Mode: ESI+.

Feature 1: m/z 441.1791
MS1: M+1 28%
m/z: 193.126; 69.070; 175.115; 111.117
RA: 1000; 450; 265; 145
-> Fragments with one fitting formula: 111.117 C8H15+, 69.070 C5H9+. Ranked ion formulas (unconfirmed): C18H33O10S+ 0.16. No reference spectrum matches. It comes off at 6.6 min. Collision energy 30.

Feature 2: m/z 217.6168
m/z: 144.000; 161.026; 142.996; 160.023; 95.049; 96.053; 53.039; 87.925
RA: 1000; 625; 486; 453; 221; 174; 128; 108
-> No confident formula. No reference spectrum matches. The spectrum may be mixed. It comes off at 3.1 min. Collision energy 30.

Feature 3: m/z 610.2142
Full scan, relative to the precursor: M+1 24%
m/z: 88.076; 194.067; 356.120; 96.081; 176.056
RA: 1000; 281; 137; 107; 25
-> Fragments with one fitting formula: 96.081 C6H10N+, 88.076 C4H10NO+. No confident formula. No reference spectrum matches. It comes off at 5.5 min. Collision energy 30.

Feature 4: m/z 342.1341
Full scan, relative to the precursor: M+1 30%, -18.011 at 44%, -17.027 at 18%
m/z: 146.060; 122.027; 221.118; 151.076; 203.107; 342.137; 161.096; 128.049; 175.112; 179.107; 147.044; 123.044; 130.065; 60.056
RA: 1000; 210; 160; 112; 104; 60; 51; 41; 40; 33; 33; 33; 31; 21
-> Tentative composition C19H20NO5+. Confidence 0.66. It comes off at 6.1 min. Collision energy 30.
Annotated peaks: 342.137 C19H20NO5+ (precursor) | 221.118 C13H17O3+ | 203.107 C13H15O2+ | 161.096 C11H13O+ | 151.076 C9H11O2+ | 146.060 C9H8NO+ | 128.049 C9H6N+

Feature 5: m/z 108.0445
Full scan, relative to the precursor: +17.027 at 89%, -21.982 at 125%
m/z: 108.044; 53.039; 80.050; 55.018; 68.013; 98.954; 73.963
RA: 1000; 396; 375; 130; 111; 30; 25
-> Tentative composition C6H6NO+. Confidence 0.86. It comes off at 1.7 min. Collision energy 30.
Ranked candidates for C6H7NO2 [M+H-H2O]+: 3-amino-4-hydroxycyclohexa-2,5-dien-1-one, NC1=CC(=O)C=CC1O (0.17) | 6-(hydroxymethyl)pyridin-3-ol, OCc1ccc(O)cn1 (0.07) | 2-(hydroxymethyl)-3H-pyridin-4-one, O=C1C=CN=C(CO)C1 (0.05) | other (0.71)
Annotated peaks: 108.044 C6H6NO+ (precursor) | 80.050 C5H6N+ (loss of CO) | 68.013 C3H2NO+ (loss of C3H4) | 55.018 C3H3O+ (loss of C3H3N) | 53.039 C4H5+ (loss of C2HNO)

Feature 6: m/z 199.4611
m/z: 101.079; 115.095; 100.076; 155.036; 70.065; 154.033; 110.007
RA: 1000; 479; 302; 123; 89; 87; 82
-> No confident formula. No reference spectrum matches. The spectrum may be mixed. It comes off at 6.3 min. Collision energy 30.

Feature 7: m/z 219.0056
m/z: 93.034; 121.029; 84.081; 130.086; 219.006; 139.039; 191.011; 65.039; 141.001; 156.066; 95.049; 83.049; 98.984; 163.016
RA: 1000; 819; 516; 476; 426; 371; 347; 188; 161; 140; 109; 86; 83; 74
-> Mass differences fit CO to 191.011, HPO3 to 139.039, H3PO4 to 121.029. Fragments with one fitting formula: 139.039 C7H7O3+, 95.049 C6H7O+, 93.034 C6H5O+, 83.049 C5H7O+, 65.039 C5H5+. No confident formula. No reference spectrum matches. The spectrum may be mixed. It comes off at 9.6 min. Collision energy 30.

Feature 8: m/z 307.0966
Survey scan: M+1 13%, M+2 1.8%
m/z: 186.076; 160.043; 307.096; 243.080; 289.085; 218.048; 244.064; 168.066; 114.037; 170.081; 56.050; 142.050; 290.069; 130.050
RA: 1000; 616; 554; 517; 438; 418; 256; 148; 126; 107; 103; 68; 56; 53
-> Tentative composition C11H19N2O6S+. Confidence 0.52. It comes off at 9.3 min. Collision energy 30.
Annotated peaks: 307.096 C11H19N2O6S+ (precursor) | 290.069 C11H16NO6S+ (loss of NH3) | 289.085 C11H17N2O5S+ (loss of H2O) | 244.064 C10H14NO4S+ (loss of CH5NO2) | 243.080 C10H15N2O3S+ (loss of CH2O2 + H2O) | 218.048 C8H12NO4S+ (loss of C3H7NO2) | 186.076 C8H12NO4+ | 170.081 C8H12NO3+ | 168.066 C8H10NO3+ | 160.043 C6H10NO2S+ | 142.050 C6H8NO3+ | 130.050 C5H8NO3+ | 114.037 C5H8NS+ | 56.050 C3H6N+

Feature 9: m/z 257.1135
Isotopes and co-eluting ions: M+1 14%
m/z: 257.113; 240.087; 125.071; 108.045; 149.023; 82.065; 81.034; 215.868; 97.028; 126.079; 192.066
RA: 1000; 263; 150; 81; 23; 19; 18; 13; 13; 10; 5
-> Tentatively 1-(beta-Ribofuranosyl)-1,4-dihydronicotinamide, NC(=O)C1=CN(C2OC(CO)C(O)C2O)C=CC1 (C11H16N2O5, [M+H]+). Confidence 0.59. It comes off at 4.5 min. Collision energy 30.
Ranked candidates for C11H16N2O5 [M+H]+: 1-(beta-Ribofuranosyl)-1,4-dihydronicotinamide, NC(=O)C1=CN(C2OC(CO)C(O)C2O)C=CC1 (0.59) | NC(=O)C1=CN(C2(O)COC(CO)C2O)C=CC1 (0.03) | other (0.38)
Annotated peaks: 257.113 C11H17N2O5+ (precursor) | 240.087 C11H14NO5+ (loss of NH3) | 149.023 C8H5O3+ | 125.071 C6H9N2O+ | 108.045 C6H6NO+ | 97.028 C5H5O2+ | 82.065 C5H8N+ | 81.034 C5H5O+

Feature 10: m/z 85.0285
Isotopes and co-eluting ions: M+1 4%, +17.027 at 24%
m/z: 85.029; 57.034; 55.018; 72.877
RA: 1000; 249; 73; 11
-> Likely formula C4H4O2 ([M+H]+, ion C4H5O2+). Confidence 0.78. It comes off at 4.7 min. Collision energy 30.
Ranked candidates for C4H4O2 [M+H]+: 2(5H)-Furanone, O=C1C=CCO1 (0.21) | 2-oxabicyclo[1.1.1]pentan-4-one, O=C1C2CC1O2 (0.21) | 2H-oxete-2-carbaldehyde, O=CC1C=CO1 (0.03) | other (0.55)
Annotated peaks: 85.029 C4H5O2+ (precursor) | 57.034 C3H5O+ (loss of CO) | 55.018 C3H3O+ (loss of CH2O)

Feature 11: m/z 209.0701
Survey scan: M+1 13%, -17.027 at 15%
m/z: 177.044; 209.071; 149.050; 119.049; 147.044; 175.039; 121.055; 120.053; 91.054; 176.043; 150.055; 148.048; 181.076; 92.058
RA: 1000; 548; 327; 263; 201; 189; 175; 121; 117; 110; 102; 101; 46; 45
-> Mass differences fit CH4O to 177.044, C2H4O2 to 149.050. Fragments with one fitting formula: 91.054 C7H7+. No confident formula. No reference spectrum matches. It comes off at 5.9 min. Collision energy 30.

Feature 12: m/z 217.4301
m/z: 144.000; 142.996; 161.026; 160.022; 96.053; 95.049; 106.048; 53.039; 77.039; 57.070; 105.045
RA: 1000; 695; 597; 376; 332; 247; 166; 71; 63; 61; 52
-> No confident formula. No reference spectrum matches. It comes off at 6.3 min. Collision energy 30.

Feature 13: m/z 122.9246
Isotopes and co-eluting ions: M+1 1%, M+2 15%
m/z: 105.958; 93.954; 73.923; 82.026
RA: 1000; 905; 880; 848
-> Reads as inorganic or metal-containing ion. Confidence 0.65. It comes off at 6.8 min. Collision energy 30.

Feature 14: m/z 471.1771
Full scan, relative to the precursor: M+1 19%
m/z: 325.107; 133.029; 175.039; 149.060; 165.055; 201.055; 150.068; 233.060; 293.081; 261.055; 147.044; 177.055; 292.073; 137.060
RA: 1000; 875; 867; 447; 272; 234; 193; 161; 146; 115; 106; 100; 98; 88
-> Fragments with one fitting formula: 137.060 C8H9O2+. Ranked ion formulas (unconfirmed): C24H27N2O8+ 0.36. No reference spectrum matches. It comes off at 6.7 min. Collision energy 30.

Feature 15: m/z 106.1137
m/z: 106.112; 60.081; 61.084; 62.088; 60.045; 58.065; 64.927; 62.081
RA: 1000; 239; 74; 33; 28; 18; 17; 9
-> [M]+ of C5H14NO, probably Choline, C[N+](C)(C)CCO. Class: Organonitrogen compounds. The selected precursor is its M+2 isotope peak. Confidence 0.84. It comes off at 5.0 min. Collision energy 30.

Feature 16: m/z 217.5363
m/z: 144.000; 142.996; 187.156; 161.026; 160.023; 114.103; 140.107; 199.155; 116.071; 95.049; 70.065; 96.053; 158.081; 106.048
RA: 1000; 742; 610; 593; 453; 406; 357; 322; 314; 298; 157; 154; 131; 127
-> No confident formula. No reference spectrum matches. It comes off at 8.6 min. Collision energy 30.

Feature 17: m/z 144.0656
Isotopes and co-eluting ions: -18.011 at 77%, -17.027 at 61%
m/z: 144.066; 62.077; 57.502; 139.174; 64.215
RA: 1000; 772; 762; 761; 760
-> The ion is C6H10NO3+. This ion alone may not settle the call. Much of the strong signal is not assigned to this ion. It comes off at 13.6 min. Collision energy 30.

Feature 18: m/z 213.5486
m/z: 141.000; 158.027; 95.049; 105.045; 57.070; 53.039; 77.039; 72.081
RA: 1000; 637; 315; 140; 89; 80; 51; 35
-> No confident formula. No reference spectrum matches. It comes off at 5.6 min. Collision energy 30.

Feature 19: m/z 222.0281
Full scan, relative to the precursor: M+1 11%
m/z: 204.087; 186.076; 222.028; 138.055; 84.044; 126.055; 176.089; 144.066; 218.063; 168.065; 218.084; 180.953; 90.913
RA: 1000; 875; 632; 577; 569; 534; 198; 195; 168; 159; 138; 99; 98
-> Fragments with one fitting formula: 84.044 C4H6NO+. Commonly read as 84.044 (glutamate or glutamine fragment), though other structures fit. No confident formula. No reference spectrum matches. It comes off at 7.4 min. Collision energy 30.

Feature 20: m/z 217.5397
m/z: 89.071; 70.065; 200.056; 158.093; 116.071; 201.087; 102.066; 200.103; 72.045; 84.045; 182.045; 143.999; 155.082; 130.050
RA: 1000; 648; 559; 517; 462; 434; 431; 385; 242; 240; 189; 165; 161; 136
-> No confident formula. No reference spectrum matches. It comes off at 8.7 min. Collision energy 30.

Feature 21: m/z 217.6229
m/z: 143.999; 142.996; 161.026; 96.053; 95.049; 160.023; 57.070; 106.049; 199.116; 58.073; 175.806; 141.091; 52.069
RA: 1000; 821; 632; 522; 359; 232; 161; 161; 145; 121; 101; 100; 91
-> No confident formula. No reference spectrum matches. It comes off at 3.1 min. Collision energy 30.

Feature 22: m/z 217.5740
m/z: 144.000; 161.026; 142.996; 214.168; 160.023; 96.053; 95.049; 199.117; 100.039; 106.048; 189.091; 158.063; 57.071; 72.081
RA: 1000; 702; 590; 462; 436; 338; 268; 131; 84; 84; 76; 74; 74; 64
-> No confident formula. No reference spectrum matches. It comes off at 3.1 min. Collision energy 30.

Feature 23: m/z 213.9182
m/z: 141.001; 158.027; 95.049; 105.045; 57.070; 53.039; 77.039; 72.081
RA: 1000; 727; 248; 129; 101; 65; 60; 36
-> No confident formula. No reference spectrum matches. The spectrum may be mixed. It comes off at 6.3 min. Collision energy 30.

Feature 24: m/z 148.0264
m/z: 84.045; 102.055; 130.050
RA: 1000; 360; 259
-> Fragments with one fitting formula: 84.045 C4H6NO+. Commonly read as 84.045 (glutamate or glutamine fragment), though other structures fit. No confident formula. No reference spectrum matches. The spectrum may be mixed. It comes off at 8.7 min. Collision energy 30.

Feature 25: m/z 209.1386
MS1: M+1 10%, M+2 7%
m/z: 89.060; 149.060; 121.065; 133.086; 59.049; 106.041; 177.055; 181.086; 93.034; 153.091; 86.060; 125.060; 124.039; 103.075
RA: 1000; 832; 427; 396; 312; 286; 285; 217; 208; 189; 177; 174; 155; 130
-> Likely formula C9H20O5 ([M+H]+, ion C9H21O5+). Confidence 0.78. It comes off at 1.4 min. Collision energy 30.
Annotated peaks: 133.086 C6H13O3+ (loss of C3H8O2) | 125.060 C7H9O2+ (loss of C2H12O3) | 121.065 C8H9O+ (loss of CH12O4) | 103.075 C5H11O2+ | 93.034 C6H5O+ | 89.060 C4H9O2+ | 59.049 C3H7O+

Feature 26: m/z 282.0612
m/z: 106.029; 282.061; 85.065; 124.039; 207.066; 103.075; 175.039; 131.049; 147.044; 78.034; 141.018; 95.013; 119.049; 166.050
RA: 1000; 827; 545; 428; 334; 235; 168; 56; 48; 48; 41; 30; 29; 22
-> Tentative composition C12H12NO7+. Confidence 0.82. The spectrum may be mixed. It comes off at 3.8 min. Collision energy 30.
Ranked candidates for C12H11NO7 [M+H]+: O=C1OC(C(O)COC(=O)c2cccnc2)C(O)=C1O (0.17) | O=C1OC(C(O)CO)C(OC(=O)c2cccnc2)=C1O (0.14) | other (0.69)
Annotated peaks: 282.061 C12H12NO7+ (precursor) | 207.066 C11H11O4+ (loss of CHNO3) | 175.039 C10H7O3+ | 147.044 C9H7O2+ | 141.018 C6H5O4+ | 131.049 C9H7O+ | 124.039 C6H6NO2+ | 106.029 C6H4NO+ | 78.034 C5H4N+

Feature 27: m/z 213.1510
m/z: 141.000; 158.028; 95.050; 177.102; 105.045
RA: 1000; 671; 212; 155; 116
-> No confident formula. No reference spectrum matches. It comes off at 8.9 min. Collision energy 30.

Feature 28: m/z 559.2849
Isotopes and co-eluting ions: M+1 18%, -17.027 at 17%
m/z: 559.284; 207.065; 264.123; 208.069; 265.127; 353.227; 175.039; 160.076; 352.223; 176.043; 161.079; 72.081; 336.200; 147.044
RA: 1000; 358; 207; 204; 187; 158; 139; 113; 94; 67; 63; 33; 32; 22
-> Likely formula C29H39N3O8 ([M+H]+, ion C29H40N3O8+). The selected precursor is its M+1 isotope peak. Confidence 0.93. It comes off at 5.2 min. Collision energy 30.

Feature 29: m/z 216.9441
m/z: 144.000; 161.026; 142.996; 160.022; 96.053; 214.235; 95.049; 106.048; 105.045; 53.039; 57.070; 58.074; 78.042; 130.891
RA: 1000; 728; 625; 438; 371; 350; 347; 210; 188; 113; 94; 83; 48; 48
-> No confident formula. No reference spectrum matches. It comes off at 6.3 min. Collision energy 30.

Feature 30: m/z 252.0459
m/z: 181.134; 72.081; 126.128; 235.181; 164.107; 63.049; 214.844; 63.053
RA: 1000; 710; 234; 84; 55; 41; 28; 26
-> No confident formula. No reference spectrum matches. The spectrum may be mixed. It comes off at 7.2 min. Collision energy 30.

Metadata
Source: Arabidopsis thaliana
Mass spectrometer: Thermo Q Exactive HF hybrid Orbitrap
Material: plant tissue
Method: HILIC amide, positive mode
Dataset: Arabidopsis Nit1 knockout metabolomics
Repository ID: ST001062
